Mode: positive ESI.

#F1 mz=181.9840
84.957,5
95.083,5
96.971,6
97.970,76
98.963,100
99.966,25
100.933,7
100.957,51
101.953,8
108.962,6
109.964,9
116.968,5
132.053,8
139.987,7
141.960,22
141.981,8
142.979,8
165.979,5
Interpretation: Reads as inorganic or metal-containing ion. Confidence 0.80. RT = 5.0 min

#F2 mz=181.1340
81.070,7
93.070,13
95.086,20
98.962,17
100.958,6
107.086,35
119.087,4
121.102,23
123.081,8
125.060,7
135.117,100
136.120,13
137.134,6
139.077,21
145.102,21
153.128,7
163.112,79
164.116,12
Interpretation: Best ion formula, uncertain: C10H17N2O+. Another ion of the same compound would help confirm this. RT = 5.2 min

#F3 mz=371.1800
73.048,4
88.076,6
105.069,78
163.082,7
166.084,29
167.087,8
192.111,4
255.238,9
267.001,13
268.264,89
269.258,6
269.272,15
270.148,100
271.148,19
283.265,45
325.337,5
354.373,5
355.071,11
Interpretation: Reads as siloxane background ion. A better scan would help confirm this. Confidence 0.93. RT = 8.7 min

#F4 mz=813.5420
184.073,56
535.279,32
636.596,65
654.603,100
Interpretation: Reads as siloxane background ion. A better scan would help confirm this. Confidence 0.93. RT = 10.1 min

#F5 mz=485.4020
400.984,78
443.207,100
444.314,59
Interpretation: Reads as siloxane background ion. A better scan would help confirm this. Confidence 0.93. RT = 10.8 min

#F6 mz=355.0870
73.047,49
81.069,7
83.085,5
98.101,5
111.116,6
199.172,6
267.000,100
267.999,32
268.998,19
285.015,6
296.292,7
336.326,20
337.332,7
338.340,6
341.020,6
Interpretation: Reads as siloxane background ion. Confidence 0.95. RT = 10.9 min

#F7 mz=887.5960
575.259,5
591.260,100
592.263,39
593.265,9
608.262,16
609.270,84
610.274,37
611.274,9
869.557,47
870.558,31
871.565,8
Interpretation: Reads as siloxane background ion. A better scan would help confirm this. Confidence 0.93. RT = 11.3 min

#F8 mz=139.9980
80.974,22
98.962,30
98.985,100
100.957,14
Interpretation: Reads as inorganic or metal-containing ion. Confidence 0.80. RT = 11.6 min

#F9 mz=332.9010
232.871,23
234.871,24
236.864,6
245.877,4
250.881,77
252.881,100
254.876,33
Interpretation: Reads as inorganic or metal-containing ion. Confidence 0.80. RT = 11.6 min

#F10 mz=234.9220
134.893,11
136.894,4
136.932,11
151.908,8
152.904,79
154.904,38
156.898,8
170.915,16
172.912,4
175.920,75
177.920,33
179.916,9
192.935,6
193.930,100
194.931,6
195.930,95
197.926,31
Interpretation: Reads as inorganic or metal-containing ion. Confidence 0.80. RT = 11.7 min

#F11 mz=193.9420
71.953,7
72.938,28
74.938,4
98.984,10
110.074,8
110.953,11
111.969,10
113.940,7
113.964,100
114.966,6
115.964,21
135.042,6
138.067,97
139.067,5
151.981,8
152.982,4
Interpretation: Reads as inorganic or metal-containing ion. Confidence 0.80. RT = 11.7 min

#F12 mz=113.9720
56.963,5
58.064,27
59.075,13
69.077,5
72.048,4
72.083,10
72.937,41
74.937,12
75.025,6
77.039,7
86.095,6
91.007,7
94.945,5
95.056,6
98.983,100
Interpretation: Reads as inorganic or metal-containing ion. Confidence 0.80. RT = 12.0 min

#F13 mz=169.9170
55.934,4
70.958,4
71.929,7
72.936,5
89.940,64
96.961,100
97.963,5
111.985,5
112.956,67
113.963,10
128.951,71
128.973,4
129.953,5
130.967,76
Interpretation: Reads as inorganic or metal-containing ion. Confidence 0.80. RT = 12.1 min

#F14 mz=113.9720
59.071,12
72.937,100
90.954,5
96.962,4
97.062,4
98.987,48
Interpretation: Reads as inorganic or metal-containing ion. Confidence 0.80. RT = 12.6 min

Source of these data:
Source: Camellia sinensis
Material: green tea
Dataset: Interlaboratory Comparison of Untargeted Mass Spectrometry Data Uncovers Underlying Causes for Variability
